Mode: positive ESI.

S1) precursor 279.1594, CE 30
149.024 999 C8H5O3+ loss of C8H18O
What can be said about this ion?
[M+H]+ of C16H22O4; a weak lead is Dibutyl phthalate, CCCCOC(=O)c1ccccc1C(=O)OCCCC or something close to it. Likely class: Benzene and substituted derivatives. Confidence 0.63. It comes off at 597 s.
Candidates for C16H22O4 [M+H]+, with the chance of each: Dibutyl phthalate, CCCCOC(=O)c1ccccc1C(=O)OCCCC 48% | Diisobutyl phthalate, CC(C)COC(=O)c1ccccc1C(=O)OCC(C)C 7% | Octyl hydrogen phthalate, CCCCCCCCOC(=O)c1ccccc1C(=O)O 6% | none of these 39%

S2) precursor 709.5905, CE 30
81.070 10 C6H9+
95.086 11 C7H11+
107.086 9 C8H11+
109.101 16 C8H13+
121.101 8
135.117 8 C10H15+
149.133 16 C11H17+
203.180 7 C15H23+
301.214 162 C18H30NaO2+
709.590 999 precursor
Which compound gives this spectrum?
Likely formula C48H78O2 ([M+Na]+, ion C48H78NaO2+). Another ion of the same compound would help confirm this. Confidence 0.85. It comes off at 598 s.

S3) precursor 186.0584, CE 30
93.057 13 C6H7N+•
106.065 60 C7H8N+ loss of CH4O2S
168.048 19 C8H10NOS+ loss of H2O
186.058 999 precursor
Which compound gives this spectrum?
Best ion formula, uncertain: C8H12NO2S+. The call may need more than this one scan. Confidence 0.81. It comes off at 598 s.

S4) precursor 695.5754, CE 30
81.070 11 C6H9+
95.086 11 C7H11+
109.101 16 C8H13+
159.117 24 C12H15+
161.133 17 C12H17+
213.164 34 C16H21+
299.198 38 C18H28NaO2+
301.214 148 C18H30NaO2+
303.230 23 C18H32NaO2+
695.575 999 precursor
Identity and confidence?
A weak lead: CE 20:4, C47H76O2, [M+Na]+. Another ion of the same compound would help confirm this. Confidence 0.68. It comes off at 599 s.

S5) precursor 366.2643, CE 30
88.076 20
88.112 999 C5H14N+
Which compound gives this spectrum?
Best ion formula, uncertain: C21H36NO4+. Confidence 0.89. It comes off at 599 s.

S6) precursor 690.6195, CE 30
81.070 219 C6H9+
83.085 228 C6H11+
109.101 216 C8H13+
135.117 244 C10H15+
147.117 360 C11H15+
159.117 288 C12H15+
161.133 362 C12H17+
297.257 264
395.368 999 C29H47+
397.383 549 C29H49+
What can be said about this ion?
Likely formula C47H76O2 ([M+NH4]+, ion C47H80NO2+). Likely class: Steroids and steroid derivatives. Confidence 0.93. It comes off at 599 s.
Candidates for C47H76O2 [M+NH4]+, with the chance of each: CCCCCC=CCC=CCC=CCCCCC(=O)OC1CCC2(C)C(=CCC3C2CCC2(C)C(C(C)C=CC(CC)C(C)C)CCC32)C1 16% | none of these 84%

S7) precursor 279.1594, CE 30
149.023 999 C8H5O3+ loss of C8H18O
What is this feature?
[M+H]+ of C16H22O4; a weak lead is Dibutyl phthalate, CCCCOC(=O)c1ccccc1C(=O)OCCCC or something close to it. Likely class: Benzene and substituted derivatives. Confidence 0.63. It comes off at 600 s.
Candidates for C16H22O4 [M+H]+, with the chance of each: Dibutyl phthalate, CCCCOC(=O)c1ccccc1C(=O)OCCCC 47% | Diisobutyl phthalate, CC(C)COC(=O)c1ccccc1C(=O)OCC(C)C 6% | Octyl hydrogen phthalate, CCCCCCCCOC(=O)c1ccccc1C(=O)O 5% | none of these 42%

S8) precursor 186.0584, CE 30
93.057 13 C6H7N+•
106.065 61 C7H8N+ loss of CH4O2S
168.048 19 C8H10NOS+ loss of H2O
186.058 999 precursor
Which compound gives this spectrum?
Best ion formula, uncertain: C8H12NO2S+. The call may need more than this one scan. Confidence 0.82. It comes off at 601 s.

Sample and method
Organism: Arabidopsis thaliana
Acquired on: Thermo Q Exactive HF hybrid Orbitrap
Method: lipidomics, CSH C18, positive mode
Material: plant tissue
Dataset: Arabidopsis Nit1 knockout metabolomics
